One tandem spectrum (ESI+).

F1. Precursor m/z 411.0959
peak(120.0808, 383) <C8H10N+>;
peak(134.0600, 807) <C8H8NO+>;
peak(232.0370, 1000) <C8H11NO5P+>;
peak(245.0322, 270) <C8H10N2O5P+>;
peak(246.0162, 325) <C8H9NO6P+>;
peak(251.1179, 862) <C16H15N2O+>;
peak(263.0428, 194) <C8H12N2O6P+>;
peak(267.1129, 309) <C16H15N2O2+>;
peak(349.0948, 571) <C16H18N2O5P+>;
peak(411.0951, 244) <C17H20N2O8P+ (precursor)>
-> Likely formula C17H19N2O8P ([M+H]+, ion C17H20N2O8P+). Likely class: Carboxylic acids and derivatives. Retention 2.6 min.

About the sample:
Organism: Streptomyces sp.
Instrument: Q Exactive
Extract: methanol
Material: culture extract
Time: 14 days
Medium: ISP-2 agar
Method: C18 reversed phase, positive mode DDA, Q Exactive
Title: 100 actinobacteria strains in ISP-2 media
